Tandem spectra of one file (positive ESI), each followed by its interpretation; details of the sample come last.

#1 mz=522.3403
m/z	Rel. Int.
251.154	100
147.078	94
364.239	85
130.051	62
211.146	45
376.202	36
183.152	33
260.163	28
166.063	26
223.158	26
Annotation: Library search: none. No confident formula. RT = 4.7 min

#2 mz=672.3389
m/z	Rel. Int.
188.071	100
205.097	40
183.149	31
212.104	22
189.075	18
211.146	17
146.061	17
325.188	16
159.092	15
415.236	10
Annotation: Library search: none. No confident formula. Fragments with one fitting formula: 159.092 C10H11N2+. RT = 4.4 min

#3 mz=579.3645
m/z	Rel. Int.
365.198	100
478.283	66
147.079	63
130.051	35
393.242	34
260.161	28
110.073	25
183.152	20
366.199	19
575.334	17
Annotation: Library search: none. No confident formula. Fragments with one fitting formula: 130.051 C5H8NO3+. RT = 4.8 min

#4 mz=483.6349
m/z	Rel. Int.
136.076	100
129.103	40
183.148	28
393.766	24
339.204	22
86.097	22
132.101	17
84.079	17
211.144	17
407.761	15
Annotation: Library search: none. No confident formula. Fragments with one fitting formula: 129.103 C6H13N2O+, 86.097 C5H12N+. RT = 4.4 min

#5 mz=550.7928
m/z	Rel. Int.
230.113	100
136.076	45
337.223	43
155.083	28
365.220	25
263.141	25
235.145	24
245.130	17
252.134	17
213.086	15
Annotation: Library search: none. No confident formula. Fragments with one fitting formula: 136.076 C8H10NO+. RT = 4.3 min

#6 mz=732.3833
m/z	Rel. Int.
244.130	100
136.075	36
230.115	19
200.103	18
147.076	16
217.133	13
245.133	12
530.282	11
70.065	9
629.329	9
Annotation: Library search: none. No confident formula. Fragments with one fitting formula: 147.076 C5H11N2O3+, 70.065 C4H8N+. RT = 4.3 min

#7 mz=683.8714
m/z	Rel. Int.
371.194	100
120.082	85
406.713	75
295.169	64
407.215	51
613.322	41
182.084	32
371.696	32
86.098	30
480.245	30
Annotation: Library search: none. No confident formula. Fragments with one fitting formula: 120.082 C8H10N+, 86.098 C5H12N+. RT = 4.8 min

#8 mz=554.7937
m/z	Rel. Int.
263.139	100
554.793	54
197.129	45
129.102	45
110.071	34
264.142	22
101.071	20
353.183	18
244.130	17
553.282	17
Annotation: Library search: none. No confident formula. Fragments with one fitting formula: 110.071 C5H8N3+, 101.071 C4H9N2O+. RT = 4.0 min

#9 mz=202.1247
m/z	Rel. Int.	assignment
174.092	100	C11H12NO+ (C2H4 lost)
161.085	32
202.124	10	C13H16NO+ precursor
145.088	9
175.096	8
159.068	7
146.094	5
189.082	5
160.078	4
146.064	3
Annotation: C13H16NO+; most likely C13H15NO as [M+H]+. No structure assigned. RT = 4.6 min.
Structure candidates for C13H15NO [M+H]+, most likely first: 6-ethoxy-2,4-dimethylquinoline, CCOc1ccc2nc(C)cc(C)c2c1: 0.16; none of these: 0.84

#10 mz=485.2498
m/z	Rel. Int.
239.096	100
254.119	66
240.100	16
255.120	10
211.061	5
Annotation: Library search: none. Formula candidates: C23H37N2O9+ 0.14. RT = 5.3 min

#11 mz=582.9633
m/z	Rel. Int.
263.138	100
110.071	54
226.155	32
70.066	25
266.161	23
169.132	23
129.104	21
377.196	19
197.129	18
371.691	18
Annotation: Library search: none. No confident formula. Fragments with one fitting formula: 110.071 C5H8N3+, 70.066 C4H8N+. RT = 4.3 min

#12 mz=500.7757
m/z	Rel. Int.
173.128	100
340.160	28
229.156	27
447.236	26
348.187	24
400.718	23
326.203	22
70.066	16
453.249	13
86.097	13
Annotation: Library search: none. No confident formula. Fragments with one fitting formula: 86.097 C5H12N+, 70.066 C4H8N+. RT = 4.2 min

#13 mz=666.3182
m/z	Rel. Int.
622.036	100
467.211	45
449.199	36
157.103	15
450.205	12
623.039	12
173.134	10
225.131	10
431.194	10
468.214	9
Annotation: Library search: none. No confident formula. RT = 4.7 min

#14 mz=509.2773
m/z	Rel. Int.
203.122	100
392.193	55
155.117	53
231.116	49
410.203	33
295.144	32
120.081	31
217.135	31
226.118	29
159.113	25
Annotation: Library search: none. No confident formula. Fragments with one fitting formula: 120.081 C8H10N+. RT = 4.4 min

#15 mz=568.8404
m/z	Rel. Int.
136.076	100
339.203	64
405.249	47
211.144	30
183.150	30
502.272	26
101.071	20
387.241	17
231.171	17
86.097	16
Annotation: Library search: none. No confident formula. Fragments with one fitting formula: 101.071 C4H9N2O+, 86.097 C5H12N+. RT = 4.4 min

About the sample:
Source given for the study: food metagenome
Acquired on: maXis
Preparation in this study: Standard ethanol extraction; C18 reversed-phase UHPLC on a Bruker maXis Impact, positive-mode LC-MS/MS.
Sample metadata: method: C18 RP-UHPLC, positive mode, maXis Impact; extract: ethanol
Study: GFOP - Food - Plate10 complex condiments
